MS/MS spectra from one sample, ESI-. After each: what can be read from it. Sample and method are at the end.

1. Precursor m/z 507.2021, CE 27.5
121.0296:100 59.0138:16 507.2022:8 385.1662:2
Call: Formula candidates: C29H31O8-, score 0.84. The first would be C29H32O8 as [M-H]-. If C29H31O8-: main product ions: 121.0296 C7H5O2-, 59.0138 C2H3O2-. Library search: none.

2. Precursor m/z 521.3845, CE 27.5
59.0138:100[C2H3O2-]
Call: Likely formula C31H54O6 ([M-H]-, ion C31H53O6-).

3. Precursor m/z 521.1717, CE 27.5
179.0560:100[C6H11O6-] 75.0087:28[C2H3O3-] 59.0138:8[C2H3O2-] 341.1084:8 89.0245:7[C3H5O3-] 143.0348:6[C6H7O4-] 71.0139:5[C3H3O2-] 161.0454:4[C6H9O5-] 87.0088:3 85.0294:3
Call: Tentative composition C18H33O17-.

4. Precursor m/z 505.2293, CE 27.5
361.1865:100 59.0138:68[C2H3O2-] 403.1971:50 71.0138:33[C3H3O2-] 57.0345:30[C3H5O-] 101.0244:28[C4H5O3-] 85.0294:22[C4H5O2-] 113.0245:18[C5H5O3-] 73.0295:11[C3H5O2-] 89.0243:10[C3H5O3-]
Call: Composition C23H37O12-; not identified further.

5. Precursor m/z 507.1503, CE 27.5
327.0873:100[C18H15O6- (C6H12O6 lost)] 315.0874:77[C17H15O6- (C7H12O6 lost)] 59.0138:42[C2H3O2-] 297.0406:26[C16H9O6-] 241.0505:23[C14H9O4-] 312.0639:20[C17H12O6-•] 463.2184:17 253.0509:13[C15H9O4-] 71.0138:12[C3H3O2-] 101.0244:12[C4H5O3-]
Call: Tentatively Pomegralignan, COc1cc(C2Oc3c(OC)cc(C(=O)OC4OC(CO)C(O)C(O)C4O)cc3C2CO)ccc1O or a related isomer (C24H28O12, [M-H]-).

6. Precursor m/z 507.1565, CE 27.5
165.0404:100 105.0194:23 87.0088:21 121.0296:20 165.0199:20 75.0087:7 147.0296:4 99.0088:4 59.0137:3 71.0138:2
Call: Low-mass fragments fit 105.0194 C3H5O4-, 87.0088 C3H3O3-, 75.0087 C2H3O3-. Formula candidates: C18H27N4O13-, score 0.12. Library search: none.

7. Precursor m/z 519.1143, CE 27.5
300.0273:100 315.0509:94[C16H11O7-] 271.0247:73 299.0196:61 519.1142:47[C24H23O13- (precursor)] 255.0298:22 314.0434:12[C16H10O7-•] 243.0297:11[C13H7O5-] 59.0139:5[C2H3O2-] 227.0348:4
Call: Composition C24H23O13-; not identified further. Likely class: Flavonoids.

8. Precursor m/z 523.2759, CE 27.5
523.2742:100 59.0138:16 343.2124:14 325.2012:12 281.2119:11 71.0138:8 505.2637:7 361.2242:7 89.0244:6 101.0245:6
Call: Losses from the precursor: C6H10O5 to 361.2242, C6H12O6 to 343.2124. Low-mass fragments fit 101.0245 C4H5O3-, 89.0244 C3H5O3-, 71.0138 C3H3O2-, 59.0138 C2H3O2-. Formula candidates: C25H39N4O8-, score 0.18. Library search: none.

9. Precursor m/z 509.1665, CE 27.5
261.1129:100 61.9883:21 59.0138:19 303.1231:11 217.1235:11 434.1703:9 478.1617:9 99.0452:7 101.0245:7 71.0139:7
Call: Composition C24H29O12-; not identified further.

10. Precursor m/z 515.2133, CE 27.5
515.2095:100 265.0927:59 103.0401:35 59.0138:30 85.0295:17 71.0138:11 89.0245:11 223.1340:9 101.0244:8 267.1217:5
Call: Low-mass fragments fit 103.0401 C4H7O3-, 101.0244 C4H5O3-, 89.0245 C3H5O3-, 85.0295 C4H5O2-, 71.0138 C3H3O2-, 59.0138 C2H3O2-. No confident formula. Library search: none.

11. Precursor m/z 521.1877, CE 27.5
88.9881:100[C2HO4-] 59.0138:19[C2H3O2-] 60.9930:12[CHO3-] 71.0138:5[C3H3O2-] 61.9883:5 431.1915:4 101.0244:3 85.0293:3 73.0295:3
Call: Tentative composition C22H33O14-.

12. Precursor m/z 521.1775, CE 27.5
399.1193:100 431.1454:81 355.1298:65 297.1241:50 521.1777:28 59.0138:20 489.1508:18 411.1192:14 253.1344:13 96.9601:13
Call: Low-mass fragments fit 59.0138 C2H3O2-. No confident formula. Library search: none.

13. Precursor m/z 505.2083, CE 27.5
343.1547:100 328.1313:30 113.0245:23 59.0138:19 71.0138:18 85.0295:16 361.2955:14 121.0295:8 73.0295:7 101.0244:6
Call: Likely formula C26H34O10 ([M-H]-, ion C26H33O10-).

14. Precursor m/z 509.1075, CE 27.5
161.0244:100[C9H5O3-] 473.1300:54[C20H25O13- (HCl lost)] 231.0659:54[C13H11O4-] 275.0559:49[C14H11O6-] 135.0452:40[C8H7O2-] 85.0295:38[C4H5O2-] 149.0608:30[C9H9O2-] 455.1184:28 413.1083:17 109.0294:17[C6H5O2-]
Call: Tentative composition C20H26ClO13-.

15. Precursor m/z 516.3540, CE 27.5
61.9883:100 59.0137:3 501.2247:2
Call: Tentative composition C27H50NO8-.

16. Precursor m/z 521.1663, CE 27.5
265.0927:100[C10H17O8-] 59.0138:28[C2H3O2-] 103.0401:22[C4H7O3-] 85.0295:14[C4H5O2-] 71.0138:13[C3H3O2-] 89.0245:11[C3H5O3-] 101.0244:10[C4H5O3-] 521.1691:9[C25H29O12- (precursor)] 113.0245:6[C5H5O3-] 119.0352:5[C4H7O4-]
Call: Likely formula C25H30O12 ([M-H]-, ion C25H29O12-).
Ranked candidates for C25H30O12 [M-H]-: COc1cc(C(OC2OC(CO)C(O)C(O)C2O)C2COC(=O)C2C(O)c2ccc(O)cc2)ccc1O (20%); C=C(CCC12OC(C(=O)O)C(C(=O)O)C(C(=O)O)(O1)C(O)C2O)C(OC(C)=O)C(C)Cc1ccccc1 (6%); other (74%)

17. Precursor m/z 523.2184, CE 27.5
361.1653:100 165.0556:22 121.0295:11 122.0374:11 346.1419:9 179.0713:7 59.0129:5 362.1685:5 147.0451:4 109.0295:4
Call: Composition C26H35O11-; not identified further.

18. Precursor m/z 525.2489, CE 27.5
85.0295:100[C4H5O2-] 525.2490:92[C30H37O8- (precursor)] 243.1025:4 199.1125:2
Call: Likely formula C30H38O8 ([M-H]-, ion C30H37O8-).

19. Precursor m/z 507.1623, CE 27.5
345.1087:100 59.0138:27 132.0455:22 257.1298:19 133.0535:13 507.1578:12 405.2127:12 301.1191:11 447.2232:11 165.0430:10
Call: Likely formula C23H28N2O11 ([M-H]-, ion C23H27N2O11-).

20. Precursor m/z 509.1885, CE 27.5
322.1405:100 145.0771:63[C9H9N2-] 188.0829:41[C10H10N3O-] 57.0345:36[C3H5O-] 214.0985:34[C12H12N3O-] 59.0138:33[C2H3O2-] 304.1302:30[C15H18N3O4-] 99.0452:22[C5H7O2-] 256.1090:19[C14H14N3O2-] 101.0244:12[C4H5O3-]
Call: Likely formula C22H30N4O10 ([M-H]-, ion C22H29N4O10-).

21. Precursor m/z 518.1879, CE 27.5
61.9883:100 59.0138:91[C2H3O2-] 207.1389:20[C13H19O2-] 71.0138:12[C3H3O2-] 474.2426:9 203.0559:9[C8H11O6-] 85.0295:7[C4H5O2-] 101.0243:4[C4H5O3-] 57.0345:4 60.0171:3
Call: Tentative composition C22H32NO13-.

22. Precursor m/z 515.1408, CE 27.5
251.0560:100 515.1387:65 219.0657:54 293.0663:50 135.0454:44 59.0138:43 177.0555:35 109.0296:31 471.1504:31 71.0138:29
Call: Low-mass fragments fit 109.0296 C6H5O2-, 71.0138 C3H3O2-, 59.0138 C2H3O2-. No confident formula. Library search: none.

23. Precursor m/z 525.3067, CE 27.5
525.3066:100[C28H45O9- (precursor)] 103.0401:35[C4H7O3-] 59.0138:32[C2H3O2-] 277.2171:26[C18H29O2-] 85.0295:22[C4H5O2-] 465.3009:10 291.2332:8[C19H31O2-] 71.0138:8[C3H3O2-] 57.0345:4[C3H5O-] 265.0923:4
Call: Likely formula C28H46O9 ([M-H]-, ion C28H45O9-).
Ranked candidates for C28H46O9 [M-H]-: CCC=CCC=CCC=CCCCCCCCC(=O)OCC1OC(OC(C)(C)C(=O)O)C(O)C(O)C1O (in silico) (13%); other (87%)

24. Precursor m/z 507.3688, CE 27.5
59.0138:100[C2H3O2-]
Call: Composition C30H51O6-; not identified further. Likely class: Steroids and steroid derivatives.
Ranked candidates for C29H50O4 [M+HCOO]-: 5alpha,6beta-dihydroxycholestan-3beta-yl acetate, CC(=O)OC1CCC2(C)C3CCC4(C)C(C(C)CCCC(C)C)CCC4C3CC(O)C2(O)C1 (28%); CC(=O)OC1C(O)CCC2(C)C3CCC4(C)C(C(C)CCCC(C)C)CCC4C3CCC12O (7%); CC(=O)OC1CC2C3CCC(C(C)CCCC(C)C)C3(C)CCC2C2(C)CCCC(O)C12O (5%); CC(=O)OC1CCC2(C)C3CCC4(C)C(C(C)CCCC(C)C)CCC4C3CCC2(O)C1O (4%); CC(=O)OC1CC2C3CCC(C(C)CCCC(C)C)C3(C)CCC2C2(C)CCC(O)CC12O (4%); other (52%)

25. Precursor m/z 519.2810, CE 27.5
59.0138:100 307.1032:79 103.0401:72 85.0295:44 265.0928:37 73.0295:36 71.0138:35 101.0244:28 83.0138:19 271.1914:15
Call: Low-mass fragments fit 103.0401 C4H7O3-, 101.0244 C4H5O3-, 85.0295 C4H5O2-, 83.0138 C4H3O2-, 73.0295 C3H5O2-, 71.0138 C3H3O2-, 59.0138 C2H3O2-. No confident formula. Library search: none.

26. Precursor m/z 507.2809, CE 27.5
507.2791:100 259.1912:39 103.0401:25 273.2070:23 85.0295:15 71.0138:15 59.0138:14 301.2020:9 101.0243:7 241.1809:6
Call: Low-mass fragments fit 103.0401 C4H7O3-, 101.0243 C4H5O3-, 85.0295 C4H5O2-, 71.0138 C3H3O2-, 59.0138 C2H3O2-. No confident formula. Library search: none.

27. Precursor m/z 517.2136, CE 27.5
265.0927:100[C10H17O8-] 59.0138:18[C2H3O2-] 103.0402:17[C4H7O3-] 89.0244:12[C3H5O3-] 85.0295:12[C4H5O2-] 71.0138:11[C3H3O2-] 101.0244:7[C4H5O3-] 113.0247:5[C5H5O3-] 119.0351:5[C4H7O4-] 193.0508:4[C10H9O4-]
Call: Tentative composition C20H37O15-.

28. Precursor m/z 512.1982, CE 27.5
61.9883:100 449.2021:85 59.0138:42[C2H3O2-] 269.1396:21[C14H21O5-] 452.3318:16 451.3295:15 71.0139:11[C3H3O2-] 73.0293:10[C3H5O2-] 209.1181:9[C12H17O3-] 103.0402:8[C4H7O3-]
Call: Tentative composition C20H34NO14-.

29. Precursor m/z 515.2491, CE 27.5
515.2495:100[C25H39O11- (precursor)] 59.0138:40[C2H3O2-] 103.0401:28[C4H7O3-] 85.0295:18[C4H5O2-] 265.0929:16[C10H17O8-] 71.0138:13[C3H3O2-] 307.1033:12[C12H19O9-] 267.1602:10[C15H23O4-] 73.0294:8[C3H5O2-] 101.0244:8[C4H5O3-]
Call: Tentative composition C25H39O11-.

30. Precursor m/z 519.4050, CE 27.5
59.0138:100[C2H3O2-]
Call: Likely formula C32H56O5 ([M-H]-, ion C32H55O5-).

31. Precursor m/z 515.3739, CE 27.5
59.0138:100[C2H3O2-]
Call: Likely formula C32H52O5 ([M-H]-, ion C32H51O5-).

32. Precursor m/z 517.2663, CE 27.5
517.2653:100[C25H41O11- (precursor)] 103.0401:27[C4H7O3-] 59.0138:22[C2H3O2-] 265.0927:19[C10H17O8-] 85.0295:16[C4H5O2-] 87.0452:15[C4H7O2-] 123.0453:12[C7H7O2-] 293.1758:10[C17H25O4-] 71.0138:9[C3H3O2-] 269.1756:6
Call: Tentative composition C25H41O11-.

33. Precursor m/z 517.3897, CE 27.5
59.0138:100[C2H3O2-] 457.3681:4 69.3472:3
Call: Composition C32H53O5-; not identified further.

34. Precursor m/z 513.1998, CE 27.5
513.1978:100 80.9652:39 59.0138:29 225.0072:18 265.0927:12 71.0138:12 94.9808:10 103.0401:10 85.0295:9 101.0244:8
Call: Low-mass fragments fit 103.0401 C4H7O3-, 101.0244 C4H5O3-, 85.0295 C4H5O2-, 71.0138 C3H3O2-, 59.0138 C2H3O2-. No confident formula. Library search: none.

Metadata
Source given for the study: Melia azedarach
Mass spectrometer: Q Exactive
Study: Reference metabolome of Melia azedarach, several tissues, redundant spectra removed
